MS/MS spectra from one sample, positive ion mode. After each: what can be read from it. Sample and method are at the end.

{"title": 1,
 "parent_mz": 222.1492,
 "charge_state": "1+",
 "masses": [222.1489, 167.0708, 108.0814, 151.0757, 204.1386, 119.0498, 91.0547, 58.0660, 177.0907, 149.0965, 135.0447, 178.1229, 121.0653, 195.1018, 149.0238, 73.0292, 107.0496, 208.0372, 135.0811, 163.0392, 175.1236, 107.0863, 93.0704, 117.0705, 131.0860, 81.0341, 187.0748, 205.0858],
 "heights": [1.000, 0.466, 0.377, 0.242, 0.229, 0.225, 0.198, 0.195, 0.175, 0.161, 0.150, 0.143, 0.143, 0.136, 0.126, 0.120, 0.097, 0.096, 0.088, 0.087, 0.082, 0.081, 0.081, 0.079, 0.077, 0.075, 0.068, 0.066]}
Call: Best ion formula, uncertain: C13H20NO2+. Estimated probability 0.79. Eluted at 471 s.
Peak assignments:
- 58.0660 C3H8N+ loss of C10H12O2
- 73.0292 C3H5O2+ loss of C10H15N
- 81.0341 C5H5O+ loss of C8H15NO
- 91.0547 C7H7+ loss of C6H13NO2
- 93.0704 C7H9+ loss of C6H11NO2
- 107.0496 C7H7O+ loss of C6H13NO
- 107.0863 C8H11+ loss of C5H9NO2
- 108.0814 C7H10N+ loss of C6H10O2
- 117.0705 C9H9+ loss of C4H11NO2
- 119.0498 C8H7O+ loss of C5H13NO
- 121.0653 C8H9O+ loss of C5H11NO
- 131.0860 C10H11+ loss of C3H9NO2
- 135.0447 C8H7O2+ loss of C5H13N
- 135.0811 C9H11O+ loss of C4H9NO
- 149.0965 C10H13O+ loss of C3H7NO
- 151.0757 C9H11O2+ loss of C4H9N
- 178.1229 C11H16NO+ loss of C2H4O
- 204.1386 C13H18NO+ loss of H2O
- 222.1489 C13H20NO2+ precursor

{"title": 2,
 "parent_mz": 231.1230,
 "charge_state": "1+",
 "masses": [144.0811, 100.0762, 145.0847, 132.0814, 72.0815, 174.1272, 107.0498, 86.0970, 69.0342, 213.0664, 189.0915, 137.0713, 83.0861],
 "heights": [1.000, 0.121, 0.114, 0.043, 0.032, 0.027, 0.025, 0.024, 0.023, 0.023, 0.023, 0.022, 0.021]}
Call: Best ion formula, uncertain: C11H19O5+. The call may need more than this one scan. Some main peaks are unassigned, so the spectrum may be mixed. Eluted at 472 s.

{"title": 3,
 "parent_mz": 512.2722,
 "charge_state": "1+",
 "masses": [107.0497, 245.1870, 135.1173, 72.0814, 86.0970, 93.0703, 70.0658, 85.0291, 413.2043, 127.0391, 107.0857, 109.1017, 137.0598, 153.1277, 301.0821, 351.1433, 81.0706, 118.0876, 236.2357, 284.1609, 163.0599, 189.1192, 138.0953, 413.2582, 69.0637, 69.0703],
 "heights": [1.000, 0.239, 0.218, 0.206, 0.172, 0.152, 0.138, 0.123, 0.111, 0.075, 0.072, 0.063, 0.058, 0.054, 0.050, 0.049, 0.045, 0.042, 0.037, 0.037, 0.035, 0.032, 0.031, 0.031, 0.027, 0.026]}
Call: Low-mass fragments fit 153.1277 C10H17O+, 135.1173 C10H15+, 127.0391 C6H7O3+, 109.1017 C8H13+, 107.0857 C8H11+, 107.0497 C7H7O+, 93.0703 C7H9+, 86.0970 C5H12N+, 85.0291 C4H5O2+, 72.0814 C4H10N+, 70.0658 C4H8N+. Possible markers: 86.0970 (leucine or isoleucine immonium). No formula scored well. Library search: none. Eluted at 473 s.

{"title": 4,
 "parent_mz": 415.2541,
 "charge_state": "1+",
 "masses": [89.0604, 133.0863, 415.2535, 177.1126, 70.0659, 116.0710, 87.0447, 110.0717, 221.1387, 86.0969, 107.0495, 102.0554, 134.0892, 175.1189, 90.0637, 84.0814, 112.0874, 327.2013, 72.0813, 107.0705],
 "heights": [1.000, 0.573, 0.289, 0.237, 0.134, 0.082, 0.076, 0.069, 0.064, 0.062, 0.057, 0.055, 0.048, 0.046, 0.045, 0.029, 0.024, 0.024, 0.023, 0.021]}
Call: Low-mass fragments fit 133.0863 C6H13O3+, 116.0710 C5H10NO2+, 110.0717 C5H8N3+, 107.0495 C7H7O+, 102.0554 C4H8NO2+, 89.0604 C4H9O2+, 87.0447 C4H7O2+, 86.0969 C5H12N+, 70.0659 C4H8N+. Possible markers: 133.0863 (polyethylene glycol unit), 89.0604 (polyethylene glycol unit). No formula scored well. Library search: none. Eluted at 474 s.

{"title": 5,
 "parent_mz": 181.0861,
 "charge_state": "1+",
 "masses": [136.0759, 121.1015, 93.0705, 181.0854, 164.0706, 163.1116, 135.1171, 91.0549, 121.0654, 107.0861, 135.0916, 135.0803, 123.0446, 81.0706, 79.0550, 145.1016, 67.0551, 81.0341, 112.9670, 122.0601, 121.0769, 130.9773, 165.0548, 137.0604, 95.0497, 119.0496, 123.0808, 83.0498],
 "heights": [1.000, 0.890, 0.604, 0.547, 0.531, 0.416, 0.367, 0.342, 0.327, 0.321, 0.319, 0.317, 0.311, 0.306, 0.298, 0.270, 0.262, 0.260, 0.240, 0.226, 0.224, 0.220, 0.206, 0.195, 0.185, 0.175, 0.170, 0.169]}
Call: The ion is C10H13O3+. Estimated probability 0.99. Eluted at 476 s.
Peak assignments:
- 67.0551 C5H7+ loss of C5H6O3
- 79.0550 C6H7+ loss of C4H6O3
- 81.0341 C5H5O+ loss of C5H8O2
- 81.0706 C6H9+ loss of C4H4O3
- 83.0498 C5H7O+ loss of C5H6O2
- 91.0549 C7H7+ loss of C3H6O3
- 93.0705 C7H9+ loss of C3H4O3
- 95.0497 C6H7O+ loss of C4H6O2
- 107.0861 C8H11+ loss of C2H2O3
- 119.0496 C8H7O+ loss of C2H6O2
- 121.0654 C8H9O+ loss of C2H4O2
- 123.0446 C7H7O2+ loss of C3H6O
- 123.0808 C8H11O+ loss of C2H2O2
- 135.0803 C9H11O+ loss of CH2O2
- 137.0604 C8H9O2+ loss of C2H4O
- 165.0548 C9H9O3+ loss of CH4
- 181.0854 C10H13O3+ precursor

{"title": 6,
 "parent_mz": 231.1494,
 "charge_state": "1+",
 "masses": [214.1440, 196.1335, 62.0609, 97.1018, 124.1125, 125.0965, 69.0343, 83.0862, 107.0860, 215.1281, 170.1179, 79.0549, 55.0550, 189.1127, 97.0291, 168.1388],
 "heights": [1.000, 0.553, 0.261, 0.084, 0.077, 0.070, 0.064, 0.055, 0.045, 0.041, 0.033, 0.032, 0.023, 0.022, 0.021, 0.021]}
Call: Best ion formula, uncertain: C14H19N2O+. Another ion of the same compound would help confirm this. Some main peaks are unassigned, so the spectrum may be mixed. Eluted at 476 s.

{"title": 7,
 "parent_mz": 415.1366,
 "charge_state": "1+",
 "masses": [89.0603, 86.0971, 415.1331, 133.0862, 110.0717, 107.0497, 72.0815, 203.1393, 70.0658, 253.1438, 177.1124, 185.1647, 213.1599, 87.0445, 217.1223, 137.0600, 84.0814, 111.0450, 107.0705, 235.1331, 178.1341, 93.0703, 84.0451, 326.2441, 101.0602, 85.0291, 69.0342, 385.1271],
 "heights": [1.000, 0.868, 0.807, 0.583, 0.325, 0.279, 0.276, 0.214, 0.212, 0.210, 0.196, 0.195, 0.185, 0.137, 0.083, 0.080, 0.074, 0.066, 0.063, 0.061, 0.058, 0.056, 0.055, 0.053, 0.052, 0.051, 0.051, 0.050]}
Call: Low-mass fragments fit 133.0862 C6H13O3+, 111.0450 C6H7O2+, 110.0717 C5H8N3+, 107.0705 C4H11O3+, 107.0497 C7H7O+, 101.0602 C5H9O2+, 93.0703 C7H9+, 89.0603 C4H9O2+, 87.0445 C4H7O2+, 86.0971 C5H12N+, 85.0291 C4H5O2+, 84.0814 C5H10N+, 84.0451 C4H6NO+, 72.0815 C4H10N+, 70.0658 C4H8N+, 69.0342 C4H5O+. Possible markers: 133.0862 (polyethylene glycol unit), 110.0717 (histidine immonium), 89.0603 (polyethylene glycol unit). Tentative formulas, best first: C18H19N6O6+ 0.28. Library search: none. Eluted at 479 s.

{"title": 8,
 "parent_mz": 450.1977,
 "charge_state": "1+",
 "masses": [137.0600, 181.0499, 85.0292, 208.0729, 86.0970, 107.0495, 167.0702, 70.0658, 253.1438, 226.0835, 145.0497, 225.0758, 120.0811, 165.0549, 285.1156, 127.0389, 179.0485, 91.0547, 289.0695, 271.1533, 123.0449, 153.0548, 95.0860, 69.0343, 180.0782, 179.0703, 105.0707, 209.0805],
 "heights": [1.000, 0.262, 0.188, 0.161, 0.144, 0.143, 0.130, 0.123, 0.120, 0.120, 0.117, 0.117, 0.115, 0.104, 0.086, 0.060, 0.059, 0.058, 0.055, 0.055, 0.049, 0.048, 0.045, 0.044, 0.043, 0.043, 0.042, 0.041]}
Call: Low-mass fragments fit 120.0811 C8H10N+, 107.0495 C7H7O+, 91.0547 C7H7+, 86.0970 C5H12N+, 85.0292 C4H5O2+, 70.0658 C4H8N+. No formula scored well. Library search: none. Eluted at 479 s.

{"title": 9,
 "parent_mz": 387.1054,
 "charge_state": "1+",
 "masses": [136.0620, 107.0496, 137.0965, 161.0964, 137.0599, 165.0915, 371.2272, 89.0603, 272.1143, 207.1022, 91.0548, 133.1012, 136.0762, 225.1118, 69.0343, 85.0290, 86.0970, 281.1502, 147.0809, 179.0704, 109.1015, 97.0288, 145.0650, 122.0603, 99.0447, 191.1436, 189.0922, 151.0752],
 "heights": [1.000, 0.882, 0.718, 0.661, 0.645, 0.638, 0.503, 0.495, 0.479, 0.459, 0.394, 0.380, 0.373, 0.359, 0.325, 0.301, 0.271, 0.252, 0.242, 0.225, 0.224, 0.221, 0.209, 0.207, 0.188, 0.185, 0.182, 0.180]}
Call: Low-mass fragments fit 161.0964 C11H13O+, 145.0650 C10H9O+, 137.0965 C9H13O+, 136.0762 C8H10NO+, 136.0620 C5H6N5+, 122.0603 C7H8NO+, 109.1015 C8H13+, 107.0496 C7H7O+, 99.0447 C5H7O2+, 97.0288 C5H5O2+, 91.0548 C7H7+, 89.0603 C4H9O2+, 86.0970 C5H12N+, 85.0290 C4H5O2+. Possible markers: 136.0762 (tyrosine immonium), 136.0620 (protonated adenine), 91.0548 (benzyl or tropylium). No formula scored well. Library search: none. Eluted at 479 s.

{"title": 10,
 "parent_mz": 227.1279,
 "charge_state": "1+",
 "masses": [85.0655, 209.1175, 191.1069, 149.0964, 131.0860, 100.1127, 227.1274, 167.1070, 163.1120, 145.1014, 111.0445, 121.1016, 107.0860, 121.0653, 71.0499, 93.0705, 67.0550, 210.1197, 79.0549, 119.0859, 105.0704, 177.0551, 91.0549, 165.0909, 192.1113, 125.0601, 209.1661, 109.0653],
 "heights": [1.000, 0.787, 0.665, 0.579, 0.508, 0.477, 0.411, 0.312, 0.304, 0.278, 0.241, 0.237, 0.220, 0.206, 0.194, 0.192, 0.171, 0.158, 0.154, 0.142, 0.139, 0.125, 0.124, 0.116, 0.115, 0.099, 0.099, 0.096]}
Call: Likely 12-hydroxyjasmonic acid, O=C(O)CC1CCC(=O)C1CC=CCCO (C12H18O4, [M+H]+). Likely class: Fatty Acyls. Estimated probability 0.86. Eluted at 480 s.
Structure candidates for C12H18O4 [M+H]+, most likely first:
- 0.86 12-hydroxyjasmonic acid, O=C(O)CC1CCC(=O)C1CC=CCCO
- 0.03 5-[2-(5-acetyloxolan-2-yl)ethyl]oxolan-2-one, CC(=O)C1CCC(CCC2CCC(=O)O2)O1
- 0.11 none of these
Peak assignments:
- 67.0550 C5H7+ loss of C7H12O4
- 71.0499 C4H7O+ (piece *C=CCCO)
- 79.0549 C6H7+ loss of C6H12O4
- 85.0655 C5H9O+ (piece *CC=CCCO)
- 91.0549 C7H7+ loss of C5H12O4
- 93.0705 C7H9+ loss of C5H10O4
- 105.0704 C8H9+ loss of C4H10O4
- 107.0860 C8H11+ loss of C4H8O4
- 109.0653 C7H9O+ loss of C5H10O3
- 111.0445 C6H7O2+ loss of C6H12O2
- 119.0859 C9H11+ loss of C3H8O4
- 121.0653 C8H9O+ loss of C4H10O3
- 121.1016 C9H13+ loss of C3H6O4
- 125.0601 C7H9O2+ loss of C5H10O2
- 131.0860 C10H11+ loss of C2H8O4
- 145.1014 C11H13+ loss of CH6O4
- 149.0964 C10H13O+ loss of C2H6O3
- 163.1120 C11H15O+ loss of CH2O2 + H2O
- 165.0909 C10H13O2+ loss of C2H6O2
- 167.1070 C10H15O2+ (piece *C1CCC(=O)C1CC=CCCO)
- 191.1069 C12H15O2+ loss of 2 H2O
- 209.1175 C12H17O3+ loss of H2O
- 227.1274 C12H19O4+ precursor

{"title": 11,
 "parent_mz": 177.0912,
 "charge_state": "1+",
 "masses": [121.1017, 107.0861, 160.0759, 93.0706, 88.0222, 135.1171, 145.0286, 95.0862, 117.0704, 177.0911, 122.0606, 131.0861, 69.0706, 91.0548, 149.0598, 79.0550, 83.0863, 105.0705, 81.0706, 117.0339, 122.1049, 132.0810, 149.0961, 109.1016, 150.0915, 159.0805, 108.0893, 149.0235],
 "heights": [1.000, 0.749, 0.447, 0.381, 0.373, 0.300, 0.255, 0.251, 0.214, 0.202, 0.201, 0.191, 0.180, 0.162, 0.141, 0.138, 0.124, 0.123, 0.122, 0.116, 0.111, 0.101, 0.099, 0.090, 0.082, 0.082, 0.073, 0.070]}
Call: Best ion formula, uncertain: C11H13O2+. This scan alone may not settle the call. Estimated probability 0.85. Eluted at 481 s.
Peak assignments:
- 69.0706 C5H9+ loss of C6H4O2
- 79.0550 C6H7+ loss of C5H6O2
- 81.0706 C6H9+ loss of C5H4O2
- 91.0548 C7H7+ loss of C4H6O2
- 93.0706 C7H9+ loss of C4H4O2
- 95.0862 C7H11+ loss of C4H2O2
- 105.0705 C8H9+ loss of C3H4O2
- 107.0861 C8H11+ loss of C3H2O2
- 117.0339 C8H5O+ loss of C3H8O
- 117.0704 C9H9+ loss of C2H4O2
- 121.1017 C9H13+ loss of C2O2
- 131.0861 C10H11+ loss of CH2O2
- 149.0598 C9H9O2+ loss of C2H4
- 149.0961 C10H13O+ loss of CO
- 159.0805 C11H11O+ loss of H2O
- 177.0911 C11H13O2+ precursor

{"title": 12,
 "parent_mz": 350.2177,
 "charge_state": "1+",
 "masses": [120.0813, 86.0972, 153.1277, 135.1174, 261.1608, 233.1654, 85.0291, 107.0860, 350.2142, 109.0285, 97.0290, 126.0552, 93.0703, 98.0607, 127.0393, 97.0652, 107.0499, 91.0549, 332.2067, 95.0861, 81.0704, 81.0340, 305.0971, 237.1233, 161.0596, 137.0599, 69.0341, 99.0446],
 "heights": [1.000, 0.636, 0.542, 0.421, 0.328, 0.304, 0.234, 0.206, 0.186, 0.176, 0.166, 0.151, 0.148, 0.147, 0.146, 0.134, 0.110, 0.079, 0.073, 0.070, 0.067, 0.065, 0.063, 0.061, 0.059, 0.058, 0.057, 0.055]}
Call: Best ion formula, uncertain: C16H32NO7+. Estimated probability 0.86. Eluted at 481 s.
Structure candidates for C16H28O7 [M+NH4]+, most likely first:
- 0.14 CC(C)=CCC(O)C(C)=CCOC1OC(CO)C(O)C(O)C1O
- 0.04 CC1(C)OC2(C)CCC1CC2OC1OC(CO)C(O)C(O)C1O
- 0.82 none of these
Peak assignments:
- 69.0341 C4H5O+
- 81.0340 C5H5O+
- 81.0704 C6H9+
- 85.0291 C4H5O2+
- 86.0972 C5H12N+
- 91.0549 C7H7+
- 93.0703 C7H9+
- 95.0861 C7H11+
- 97.0290 C5H5O2+
- 97.0652 C6H9O+
- 98.0607 C5H8NO+
- 99.0446 C5H7O2+
- 107.0499 C7H7O+
- 107.0860 C8H11+
- 109.0285 C6H5O2+
- 120.0813 C8H10N+
- 126.0552 C6H8NO2+
- 127.0393 C6H7O3+
- 135.1174 C10H15+
- 137.0599 C8H9O2+
- 153.1277 C10H17O+ loss of C6H15NO6
- 161.0596 C10H9O2+ loss of C6H23NO5

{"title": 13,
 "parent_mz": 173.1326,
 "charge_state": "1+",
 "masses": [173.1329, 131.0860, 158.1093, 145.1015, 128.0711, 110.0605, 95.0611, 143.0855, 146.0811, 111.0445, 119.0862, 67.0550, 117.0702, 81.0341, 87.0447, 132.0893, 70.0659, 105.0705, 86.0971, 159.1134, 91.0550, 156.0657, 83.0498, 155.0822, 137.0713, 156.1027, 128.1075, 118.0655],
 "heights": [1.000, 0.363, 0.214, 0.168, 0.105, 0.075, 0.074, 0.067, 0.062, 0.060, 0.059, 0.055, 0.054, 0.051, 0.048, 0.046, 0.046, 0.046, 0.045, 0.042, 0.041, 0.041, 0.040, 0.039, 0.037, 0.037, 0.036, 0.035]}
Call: Neutral losses: C2H4 to 145.1015, C3H6 to 131.0860, C4H8 to 117.0702, C5H8 to 105.0705. Low-mass fragments fit 145.1015 C11H13+, 131.0860 C10H11+, 119.0862 C9H11+, 117.0702 C9H9+, 105.0705 C8H9+, 91.0550 C7H7+, 67.0550 C5H7+. No formula scored well. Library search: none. Eluted at 482 s.

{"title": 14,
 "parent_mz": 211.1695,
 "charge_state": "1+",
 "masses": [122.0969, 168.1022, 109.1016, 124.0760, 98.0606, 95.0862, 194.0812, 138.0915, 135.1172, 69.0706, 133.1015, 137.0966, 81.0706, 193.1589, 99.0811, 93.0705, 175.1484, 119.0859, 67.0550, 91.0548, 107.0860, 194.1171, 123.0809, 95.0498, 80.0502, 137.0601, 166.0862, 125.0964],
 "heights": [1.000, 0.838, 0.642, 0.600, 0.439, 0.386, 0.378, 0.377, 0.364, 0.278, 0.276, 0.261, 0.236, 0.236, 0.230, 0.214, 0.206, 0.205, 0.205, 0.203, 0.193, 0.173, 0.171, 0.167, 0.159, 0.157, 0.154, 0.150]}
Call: The ion is C13H23O2+. Estimated probability 0.99. Eluted at 483 s.
Peak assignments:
- 67.0550 C5H7+ loss of C8H16O2
- 69.0706 C5H9+ loss of C8H14O2
- 81.0706 C6H9+ loss of C7H14O2
- 91.0548 C7H7+ loss of C6H16O2
- 93.0705 C7H9+ loss of C6H14O2
- 95.0498 C6H7O+ loss of C7H16O
- 95.0862 C7H11+ loss of C6H12O2
- 99.0811 C6H11O+ loss of C7H12O
- 107.0860 C8H11+ loss of C5H12O2
- 109.1016 C8H13+ loss of C5H10O2
- 123.0809 C8H11O+ loss of C5H12O
- 125.0964 C8H13O+ loss of C5H10O
- 133.1015 C10H13+ loss of C3H10O2
- 135.1172 C10H15+ loss of C3H8O2
- 137.0966 C9H13O+ loss of C4H10O
- 175.1484 C13H19+ loss of 2 H2O
- 193.1589 C13H21O+ loss of H2O

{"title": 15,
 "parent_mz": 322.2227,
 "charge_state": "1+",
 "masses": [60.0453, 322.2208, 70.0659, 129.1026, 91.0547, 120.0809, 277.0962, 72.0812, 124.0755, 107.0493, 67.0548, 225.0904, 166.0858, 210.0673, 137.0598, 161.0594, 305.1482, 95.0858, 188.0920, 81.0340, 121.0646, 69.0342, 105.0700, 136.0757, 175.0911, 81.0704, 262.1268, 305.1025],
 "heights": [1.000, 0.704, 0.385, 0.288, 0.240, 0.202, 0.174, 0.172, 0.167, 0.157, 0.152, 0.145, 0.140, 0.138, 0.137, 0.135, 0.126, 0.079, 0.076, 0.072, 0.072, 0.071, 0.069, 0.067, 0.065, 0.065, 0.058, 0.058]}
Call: Low-mass fragments fit 129.1026 C6H13N2O+, 120.0809 C8H10N+, 107.0493 C7H7O+, 105.0700 C8H9+, 95.0858 C7H11+, 91.0547 C7H7+, 81.0704 C6H9+, 81.0340 C5H5O+, 72.0812 C4H10N+, 70.0659 C4H8N+, 69.0342 C4H5O+, 67.0548 C5H7+. Possible markers: 120.0809 (phenylalanine immonium), 91.0547 (benzyl or tropylium), 70.0659 (proline immonium). No formula scored well. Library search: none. Eluted at 484 s.

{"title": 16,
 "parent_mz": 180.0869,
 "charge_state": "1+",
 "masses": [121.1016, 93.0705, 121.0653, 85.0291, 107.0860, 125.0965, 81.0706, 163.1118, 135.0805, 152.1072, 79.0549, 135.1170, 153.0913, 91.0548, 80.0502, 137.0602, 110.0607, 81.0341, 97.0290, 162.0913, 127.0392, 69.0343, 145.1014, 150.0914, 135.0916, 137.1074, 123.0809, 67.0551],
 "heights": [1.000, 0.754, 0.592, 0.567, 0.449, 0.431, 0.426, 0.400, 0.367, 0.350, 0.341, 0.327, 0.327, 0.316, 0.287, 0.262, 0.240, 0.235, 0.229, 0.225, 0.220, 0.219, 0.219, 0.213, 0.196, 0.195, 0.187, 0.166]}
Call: Best ion formula, uncertain: C6H14NO5+. Another ion of the same compound would help confirm this. Some main peaks are unassigned, so the spectrum may be mixed. Eluted at 485 s.

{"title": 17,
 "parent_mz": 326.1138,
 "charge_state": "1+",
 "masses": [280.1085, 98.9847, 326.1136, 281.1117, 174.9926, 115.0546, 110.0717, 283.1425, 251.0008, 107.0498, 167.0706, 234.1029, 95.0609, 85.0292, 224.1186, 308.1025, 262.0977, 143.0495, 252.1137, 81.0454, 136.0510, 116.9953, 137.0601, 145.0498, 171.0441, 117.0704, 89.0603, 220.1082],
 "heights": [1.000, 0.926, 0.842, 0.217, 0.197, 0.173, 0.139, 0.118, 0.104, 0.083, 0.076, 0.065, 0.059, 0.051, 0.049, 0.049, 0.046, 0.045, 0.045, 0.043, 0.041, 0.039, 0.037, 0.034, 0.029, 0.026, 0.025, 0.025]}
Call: Neutral losses: CH2O2 to 280.1085. Low-mass fragments fit 115.0546 C9H7+, 110.0717 C5H8N3+, 107.0498 C7H7O+, 95.0609 C5H7N2+, 85.0292 C4H5O2+. No formula scored well. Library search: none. Eluted at 487 s.

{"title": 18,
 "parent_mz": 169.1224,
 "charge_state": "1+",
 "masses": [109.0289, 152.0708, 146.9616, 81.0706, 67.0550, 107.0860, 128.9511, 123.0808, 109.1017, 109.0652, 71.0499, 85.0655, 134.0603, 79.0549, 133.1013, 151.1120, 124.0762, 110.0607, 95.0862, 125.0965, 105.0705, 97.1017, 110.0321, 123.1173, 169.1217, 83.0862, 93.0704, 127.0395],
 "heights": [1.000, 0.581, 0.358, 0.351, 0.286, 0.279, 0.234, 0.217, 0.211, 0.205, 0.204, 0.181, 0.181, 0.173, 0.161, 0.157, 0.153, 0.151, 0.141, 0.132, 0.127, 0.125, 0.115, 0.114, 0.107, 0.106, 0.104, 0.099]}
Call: The ion is C10H17O2+. Estimated probability 1.00. Eluted at 489 s.
Structure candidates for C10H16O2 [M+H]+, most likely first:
- 0.19 jasmolactone, CC=CCCC1CCCC(=O)O1
- 0.11 3,6-dimethyl-octahydro-1-benzofuran-2-one, CC1CCC2C(C1)OC(=O)C2C
- 0.70 none of these
Peak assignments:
- 67.0550 C5H7+ loss of C5H10O2
- 71.0499 C4H7O+ loss of C6H10O
- 79.0549 C6H7+ loss of C4H10O2
- 81.0706 C6H9+ loss of C4H8O2
- 83.0862 C6H11+ loss of C4H6O2
- 85.0655 C5H9O+ loss of C5H8O
- 93.0704 C7H9+ loss of C3H8O2
- 95.0862 C7H11+ loss of C3H6O2
- 97.1017 C7H13+ loss of C3H4O2
- 105.0705 C8H9+ loss of C2H8O2
- 107.0860 C8H11+ loss of C2H6O2
- 109.0652 C7H9O+ loss of C3H8O
- 109.1017 C8H13+ loss of C2H4O2
- 123.0808 C8H11O+ loss of C2H6O
- 123.1173 C9H15+ loss of CH2O2
- 125.0965 C8H13O+ loss of C2H4O
- 133.1013 C10H13+ loss of 2 H2O
- 151.1120 C10H15O+ loss of H2O
- 169.1217 C10H17O2+ precursor

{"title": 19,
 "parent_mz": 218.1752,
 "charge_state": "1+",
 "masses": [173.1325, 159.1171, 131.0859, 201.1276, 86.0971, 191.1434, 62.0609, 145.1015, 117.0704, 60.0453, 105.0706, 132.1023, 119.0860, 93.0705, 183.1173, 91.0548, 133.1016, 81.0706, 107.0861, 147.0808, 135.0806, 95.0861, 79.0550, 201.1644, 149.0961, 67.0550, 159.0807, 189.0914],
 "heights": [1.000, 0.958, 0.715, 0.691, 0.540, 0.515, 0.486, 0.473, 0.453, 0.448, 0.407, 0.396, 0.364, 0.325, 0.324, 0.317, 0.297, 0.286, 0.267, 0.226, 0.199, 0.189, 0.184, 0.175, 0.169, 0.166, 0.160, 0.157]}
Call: The ion is C11H24NO3+. This scan alone may not settle the call. Some main peaks are unassigned, so the spectrum may be mixed. Eluted at 490 s.

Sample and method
Organism: Cyrtopodium glutiniferum
Mass spectrometer: Q Exactive Plus
Preparation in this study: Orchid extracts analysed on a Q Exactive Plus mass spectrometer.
Title: Cyrtopodium glutiniferum Atlantic Forest
